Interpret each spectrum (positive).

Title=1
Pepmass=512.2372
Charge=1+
89.060   100.0 <C4H9O2+>
133.086   83.1 <C6H13O3+>
415.254   81.7 <C18H39O10+ loss of H3NO3S>
177.112   22.3 <C8H17O4+>
432.280   12.0
327.201   5.2
87.045   4.8 <C4H7O2+>
221.138   4.5 <C10H21O5+>
371.227   3.5
131.070   2.8
$$$$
Likely O=S(=O)(O)OCCOCCOCCOCCOCCOCCOCCOCCOCCO (C18H38O13S, [M+NH4]+). Likely class: Organic sulfuric acids and derivatives. Eluted at 3.5 min.
Possible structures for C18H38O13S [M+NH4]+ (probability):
O=S(=O)(O)OCCOCCOCCOCCOCCOCCOCCOCCOCCO, p=0.72
not listed, p=0.28

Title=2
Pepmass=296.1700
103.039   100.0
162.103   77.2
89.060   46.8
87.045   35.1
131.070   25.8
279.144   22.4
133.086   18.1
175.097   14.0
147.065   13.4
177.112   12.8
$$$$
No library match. Formula: undetermined. Mass differences fit NH3 to 279.144. By mass alone: 162.103 C9H12N3+, 147.065 C6H11O4+, 133.086 C6H13O3+, 131.070 C6H11O3+, 103.039 C4H7O3+, 89.060 C4H9O2+, 87.045 C4H7O2+. Eluted at 3.6 min.

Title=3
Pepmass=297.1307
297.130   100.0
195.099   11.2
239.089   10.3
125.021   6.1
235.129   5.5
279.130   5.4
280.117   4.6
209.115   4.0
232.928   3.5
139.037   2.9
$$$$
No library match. Formula: undetermined. Eluted at 3.3 min.

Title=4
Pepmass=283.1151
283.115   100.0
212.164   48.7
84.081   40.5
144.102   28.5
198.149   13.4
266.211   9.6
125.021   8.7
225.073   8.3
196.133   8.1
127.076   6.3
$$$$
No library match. Formula: undetermined. By mass alone: 144.102 C7H14NO2+, 127.076 C7H11O2+. Eluted at 2.7 min.

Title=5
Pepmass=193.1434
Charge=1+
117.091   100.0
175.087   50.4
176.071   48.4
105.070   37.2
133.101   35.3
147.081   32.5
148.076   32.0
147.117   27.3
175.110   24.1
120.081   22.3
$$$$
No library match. Formula: undetermined. By mass alone: 120.081 C8H10N+, 117.091 C6H13O2+. Eluted at 3.3 min.

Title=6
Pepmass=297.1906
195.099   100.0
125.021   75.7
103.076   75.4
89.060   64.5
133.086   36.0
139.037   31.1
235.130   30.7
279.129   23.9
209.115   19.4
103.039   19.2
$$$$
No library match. Formula: undetermined. By mass alone: 133.086 C6H13O3+, 103.076 C5H11O2+, 89.060 C4H9O2+. Eluted at 3.6 min.

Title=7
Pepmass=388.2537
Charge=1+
89.060   100.0 <C4H9O2+>
133.086   69.0 <C6H13O3+>
371.227   20.8 <C16H35O9+ loss of NH3>
177.112   18.6 <C8H17O4+>
87.045   12.8 <C4H7O2+>
370.179   8.0
327.202   6.7 <C14H31O8+ loss of C2H7NO>
335.148   4.0
131.070   4.0
353.121   3.9
$$$$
Likely Octaethylene glycol, OCCOCCOCCOCCOCCOCCOCCOCCO (C16H34O9, [M+NH4]+). Likely class: Organooxygen compounds. Eluted at 3.3 min.
Possible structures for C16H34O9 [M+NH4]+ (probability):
Octaethylene glycol, OCCOCCOCCOCCOCCOCCOCCOCCO, p=0.87
not listed, p=0.13

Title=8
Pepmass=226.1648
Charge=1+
103.076   100.0 <C5H11O2+>
209.138   55.7 <C9H21O5+ loss of NH3>
89.060   50.7 <C4H9O2+>
133.086   29.1 <C6H13O3+ loss of C3H11NO2>
147.102   12.3 <C7H15O3+ loss of C2H9NO2>
165.112   4.7 <C7H17O4+ loss of C2H7NO>
177.112   3.5
121.086   3.4
208.096   3.1
104.071   2.5
$$$$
Likely COCCOCCOCCOCCO (C9H20O5, [M+NH4]+). Likely class: Organooxygen compounds. Eluted at 2.7 min.
Possible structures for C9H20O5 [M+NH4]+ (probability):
COCCOCCOCCOCCO, p=0.71
not listed, p=0.29

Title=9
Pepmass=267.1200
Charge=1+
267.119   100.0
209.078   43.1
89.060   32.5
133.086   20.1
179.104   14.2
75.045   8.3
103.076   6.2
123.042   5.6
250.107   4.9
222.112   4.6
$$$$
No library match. Formula candidates: C12H20NaO5+ (score 0.11, explains 77%). By mass alone: 133.086 C6H13O3+, 103.076 C5H11O2+, 89.060 C4H9O2+, 75.045 C3H7O2+. Eluted at 3.7 min.

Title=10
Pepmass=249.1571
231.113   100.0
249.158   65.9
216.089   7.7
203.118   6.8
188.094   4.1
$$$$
Ion formula C12H22N2NaO2+; adduct and structure open. Another ion of the same compound would help confirm this. Eluted at 2.9 min.

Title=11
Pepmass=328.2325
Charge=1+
283.175   100.0 <C12H27O7+ loss of C2H7N>
89.060   92.0 <C4H9O2+>
133.086   70.4 <C6H13O3+>
177.112   22.5 <C8H17O4+>
195.123   5.6 <C8H19O5+>
239.149   4.5 <C10H23O6+ loss of C4H11NO>
$$$$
[M+NH4]+ of C14H30O7; best candidate, uncertain: CCOCCOCCOCCOCCOCCOCCO. Likely class: Organooxygen compounds. Eluted at 2.9 min.
Possible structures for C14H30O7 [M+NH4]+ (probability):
CCOCCOCCOCCOCCOCCOCCO, p=0.63
not listed, p=0.37

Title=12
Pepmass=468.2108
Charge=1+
89.060   100.0 <C4H9O2+>
371.227   92.5 <C16H35O9+ loss of H3NO3S>
133.086   76.7 <C6H13O3+>
177.112   21.0 <C8H17O4+>
388.254   9.9
283.175   5.0
327.202   3.5
221.139   3.4
184.074   3.3
87.044   2.7
$$$$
[M+NH4]+ of C16H34O12S; best candidate, uncertain: O=S(=O)(O)OCCOCCOCCOCCOCCOCCOCCOCCO. Likely class: Organic sulfuric acids and derivatives. Eluted at 3.2 min.
Possible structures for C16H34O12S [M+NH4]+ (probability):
O=S(=O)(O)OCCOCCOCCOCCOCCOCCOCCOCCO, p=0.66
not listed, p=0.34

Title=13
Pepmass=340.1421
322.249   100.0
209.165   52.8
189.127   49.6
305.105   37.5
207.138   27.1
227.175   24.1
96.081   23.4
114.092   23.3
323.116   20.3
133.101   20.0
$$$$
Ion formula probably C13H26NO7S+. Some main peaks are unassigned, so the spectrum may be mixed. Eluted at 3.7 min.

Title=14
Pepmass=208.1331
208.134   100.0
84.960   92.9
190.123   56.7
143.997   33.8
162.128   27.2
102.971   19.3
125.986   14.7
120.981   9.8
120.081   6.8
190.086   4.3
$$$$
Ion formula C12H18NO2+; adduct and structure open. A better scan would help confirm this. Eluted at 2.8 min.

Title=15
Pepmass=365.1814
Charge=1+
89.071   100.0 <C3H9N2O+>
200.103   66.7 <C8H14N3O3+>
183.076   64.3 <C8H11N2O3+>
166.050   47.9 <C8H8NO3+>
120.081   24.9 <C8H10N+>
166.086   18.9 <C9H12NO2+>
347.122   13.8
347.160   12.2
348.158   11.3
277.119   10.8 <C14H17N2O4+ loss of C3H8N2O>
$$$$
Likely Ala-Gln-Phe, CC(N)C(=O)NC(CCC(N)=O)C(=O)NC(Cc1ccccc1)C(=O)O or a close isomer (C17H24N4O5, [M+H]+). Eluted at 2.9 min.
Possible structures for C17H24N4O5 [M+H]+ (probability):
Ala-Gln-Phe, CC(N)C(=O)NC(CCC(N)=O)C(=O)NC(Cc1ccccc1)C(=O)O, p=0.71
not listed, p=0.29

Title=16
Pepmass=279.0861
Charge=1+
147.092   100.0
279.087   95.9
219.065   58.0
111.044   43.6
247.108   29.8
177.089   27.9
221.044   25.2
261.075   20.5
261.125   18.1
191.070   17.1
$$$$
Ion formula probably C14H15O6+. Eluted at 3.3 min.

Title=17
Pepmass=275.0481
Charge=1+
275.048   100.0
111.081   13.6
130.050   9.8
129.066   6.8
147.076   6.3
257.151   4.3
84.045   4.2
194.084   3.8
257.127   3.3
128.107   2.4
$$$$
Ion formula C13H11N2O3S+; adduct and structure open. Eluted at 2.9 min.

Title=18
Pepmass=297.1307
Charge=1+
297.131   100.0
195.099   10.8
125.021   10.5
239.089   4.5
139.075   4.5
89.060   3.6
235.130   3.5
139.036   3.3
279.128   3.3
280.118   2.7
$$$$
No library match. Formula: undetermined. By mass alone: 89.060 C4H9O2+. Eluted at 3.7 min.

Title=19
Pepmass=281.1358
281.137   100.0 <precursor>
223.094   71.4 <C10H16NaO4+ loss of C3H6O>
179.104   33.2 <C9H16NaO2+>
125.021   15.1 <C4H6NaO3+>
123.042   12.3 <C5H8NaO2+>
263.138   8.9
264.124   4.4
221.070   4.3
147.092   3.9
219.134   2.9
$$$$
Ion C13H22NaO5+, likely [M+Na]+ of C13H22O5; structure open. Eluted at 3.0 min.

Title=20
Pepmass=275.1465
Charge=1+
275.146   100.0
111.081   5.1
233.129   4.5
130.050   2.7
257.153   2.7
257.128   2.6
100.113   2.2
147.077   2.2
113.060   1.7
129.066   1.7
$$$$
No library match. Formula: undetermined. By mass alone: 129.066 C5H9N2O2+, 111.081 C7H11O+, 100.113 C6H14N+. Eluted at 3.1 min.

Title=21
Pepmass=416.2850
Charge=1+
89.060   100.0 <C4H9O2+>
133.086   85.6 <C6H13O3+>
371.228   50.2 <C16H35O9+ loss of C2H7N>
177.112   28.5 <C8H17O4+>
416.287   9.0 <precursor>
283.175   5.3 <C12H27O7+>
87.045   4.8 <C4H7O2+>
327.202   4.3 <C14H31O8+ loss of C4H11NO>
221.138   4.0
131.070   2.9
$$$$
Ion C18H42NO9+, likely [M+NH4]+ of C18H38O9; structure open. Likely class: Organooxygen compounds. Eluted at 3.6 min.
Possible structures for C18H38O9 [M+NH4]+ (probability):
3,6,9,12,15,18,21,24-octaoxahexacosan-1-ol, CCOCCOCCOCCOCCOCCOCCOCCOCCO, p=0.41
not listed, p=0.59

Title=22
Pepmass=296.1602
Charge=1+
296.160   100.0 <precursor>
103.039   21.1 <C4H7O3+>
162.103   21.0 <C9H12N3+>
89.060   8.9
87.045   8.0 <C4H7O2+>
131.070   6.0 <C6H11O3+>
279.144   5.2
133.086   4.2
175.097   2.9 <C8H15O4+>
177.112   2.5
$$$$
Ion C14H22N3O4+, likely [M+H]+ of C14H21N3O4; structure open. A better scan would help confirm this. Eluted at 3.6 min.
Possible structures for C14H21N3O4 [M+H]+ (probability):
Cc1cc2nc(N)n(CC(O)C(O)C(O)CO)c2cc1C (in silico), p=0.16
not listed, p=0.84

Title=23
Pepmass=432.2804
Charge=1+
89.060   100.0 <C4H9O2+>
133.086   71.5 <C6H13O3+>
177.112   16.9 <C8H17O4+>
415.255   15.0 <C18H39O10+ loss of NH3>
87.045   14.8 <C4H7O2+>
131.070   4.1 <C6H11O3+>
221.139   2.7
327.200   2.4
175.096   2.3
371.228   2.1
$$$$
Likely Nonaethylene glycol, OCCOCCOCCOCCOCCOCCOCCOCCOCCO (C18H38O10, [M+NH4]+). Likely class: Organooxygen compounds. Eluted at 3.5 min.
Possible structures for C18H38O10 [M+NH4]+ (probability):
Nonaethylene glycol, OCCOCCOCCOCCOCCOCCOCCOCCOCCO, p=0.88
not listed, p=0.12

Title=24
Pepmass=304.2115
127.075   100.0 <C7H11O2+>
169.086   64.7
139.112   52.8 <C9H15O+>
101.060   43.1 <C5H9O2+>
185.117   41.0 <C10H17O3+>
103.039   40.8 <C4H7O3+>
165.091   36.3 <C10H13O2+>
167.107   34.6 <C10H15O2+>
121.101   34.1
109.065   30.8 <C7H9O+>
$$$$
Ion C15H30NO5+, likely [M+NH4]+ of C15H26O5; structure open. Eluted at 3.7 min.

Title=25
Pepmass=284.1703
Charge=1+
117.055   100.0 <C5H9O3+>
133.086   25.5 <C6H13O3+>
267.144   23.3 <C11H23O7+ loss of NH3>
89.060   19.9 <C4H9O2+>
103.076   15.0 <C5H11O2+>
103.039   10.1 <C4H7O3+>
267.180   9.7
115.076   9.7 <C6H11O2+>
147.102   8.2 <C7H15O3+>
191.128   6.6 <C9H19O4+ loss of C2H7NO3>
$$$$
[M+NH4]+ of C11H22O7; best candidate, uncertain: COC(=O)COCCOCCOCCOCCO. Eluted at 3.3 min.
Possible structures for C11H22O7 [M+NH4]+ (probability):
COC(=O)COCCOCCOCCOCCO, p=0.66
not listed, p=0.34

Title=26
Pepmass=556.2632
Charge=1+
89.060   100.0 <C4H9O2+>
133.086   68.7 <C6H13O3+>
459.280   54.2 <C20H43O11+ loss of H3NO3S>
177.112   21.1 <C8H17O4+>
476.307   12.1
87.045   7.7 <C4H7O2+>
221.138   3.5
131.070   3.1
415.254   2.8
283.174   2.7
$$$$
[M+NH4]+ of C20H42O14S; best candidate, uncertain: O=S(=O)(O)OCCOCCOCCOCCOCCOCCOCCOCCOCCOCCO. Likely class: Organic sulfuric acids and derivatives. Eluted at 3.7 min.
Possible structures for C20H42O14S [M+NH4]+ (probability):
O=S(=O)(O)OCCOCCOCCOCCOCCOCCOCCOCCOCCOCCO, p=0.65
not listed, p=0.35

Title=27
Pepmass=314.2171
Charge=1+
103.076   100.0 <C5H11O2+>
89.060   82.1 <C4H9O2+>
133.086   55.4 <C6H13O3+>
297.191   45.7 <C13H29O7+ loss of NH3>
147.102   26.9 <C7H15O3+>
177.112   13.0
279.123   3.5
87.045   3.0
253.165   2.9
86.097   2.5
$$$$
Likely hexaethylene glycol monomethyl ether, COCCOCCOCCOCCOCCOCCO (C13H28O7, [M+NH4]+). Likely class: Organooxygen compounds. Eluted at 3.6 min.
Possible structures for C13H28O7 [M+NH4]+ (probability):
hexaethylene glycol monomethyl ether, COCCOCCOCCOCCOCCOCCO, p=0.80
not listed, p=0.20

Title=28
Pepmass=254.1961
151.097   100.0 <C6H15O4+>
89.060   50.1 <C4H9O2+>
209.139   27.1 <C9H21O5+ loss of C2H7N>
87.045   18.4 <C4H7O2+>
133.086   16.6 <C6H13O3+>
103.076   15.4 <C5H11O2+>
236.164   12.1
237.123   10.0
236.128   8.4
93.070   3.4
$$$$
Ion formula probably C11H28NO5+. Eluted at 2.7 min.

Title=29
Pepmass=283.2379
89.060   100.0
133.086   46.1
283.237   8.4 <precursor>
177.112   8.2
212.164   6.0 <C12H22NO2+ loss of C4H9N>
127.075   5.1 <C7H11O2+>
84.081   2.6
87.045   2.4
239.149   2.0
$$$$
Ion formula probably C16H31N2O2+. Eluted at 2.8 min.

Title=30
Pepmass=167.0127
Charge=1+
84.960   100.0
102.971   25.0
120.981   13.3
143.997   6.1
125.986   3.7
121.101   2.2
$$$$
Likely inorganic or metal-containing ion. Eluted at 3.0 min.

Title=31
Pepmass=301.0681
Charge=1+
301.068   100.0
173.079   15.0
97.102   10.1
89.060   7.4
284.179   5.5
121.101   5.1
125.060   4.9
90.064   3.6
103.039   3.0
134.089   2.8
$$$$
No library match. Formula: undetermined. By mass alone: 125.060 C7H9O2+, 103.039 C4H7O3+, 97.102 C7H13+, 89.060 C4H9O2+. Eluted at 3.1 min.

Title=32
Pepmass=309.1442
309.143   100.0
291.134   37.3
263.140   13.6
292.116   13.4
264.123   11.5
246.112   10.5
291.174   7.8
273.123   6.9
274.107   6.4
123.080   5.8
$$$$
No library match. Formula: undetermined. Mass differences fit H2O to 291.134, 2 H2O to 273.123, CH3NO to 264.123, CH2O2 to 263.140. Eluted at 2.9 min.

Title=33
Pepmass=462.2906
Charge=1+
89.060   100.0 <C4H9O2+>
133.086   81.1 <C6H13O3+>
445.264   24.3 <C19H41O11+ loss of NH3>
145.086   21.7 <C7H13O3+>
101.060   19.2 <C5H9O2+>
177.112   12.5 <C8H17O4+>
87.045   10.3 <C4H7O2+>
195.122   7.7 <C8H19O5+>
151.097   4.7 <C6H15O4+>
189.112   4.4 <C9H17O4+>
$$$$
[M+NH4]+ of C19H40O11; a weak lead is OCCOCCOCCOCCOCCOCCOCCOCCOCCOCO or something close to it. Eluted at 3.6 min.
Possible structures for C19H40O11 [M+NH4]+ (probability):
OCCOCCOCCOCCOCCOCCOCCOCCOCC(O)CO (in silico), p=0.08
OCCOCCOCCOCCOCCOCCOCCOCCOCCOCO, p=0.03
not listed, p=0.89

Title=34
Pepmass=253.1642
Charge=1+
103.076   100.0 <C5H11O2+>
89.060   89.4 <C4H9O2+>
133.086   43.4 <C6H13O3+>
147.102   16.6 <C7H15O3+>
235.147   9.7
195.099   5.6
137.059   5.2 <C8H9O2+>
190.122   4.9
124.076   4.3
123.081   4.2
$$$$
Likely 2,5,8,11,14-Pentaoxahexadecan-16-ol, COCCOCCOCCOCCOCCO (C11H24O6, [M+H]+). Eluted at 3.2 min.
Possible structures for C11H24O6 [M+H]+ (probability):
2,5,8,11,14-Pentaoxahexadecan-16-ol, COCCOCCOCCOCCOCCO, p=0.80
not listed, p=0.20

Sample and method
Source given for the study: environmental samples
Instrument: Q Exactive
Preparation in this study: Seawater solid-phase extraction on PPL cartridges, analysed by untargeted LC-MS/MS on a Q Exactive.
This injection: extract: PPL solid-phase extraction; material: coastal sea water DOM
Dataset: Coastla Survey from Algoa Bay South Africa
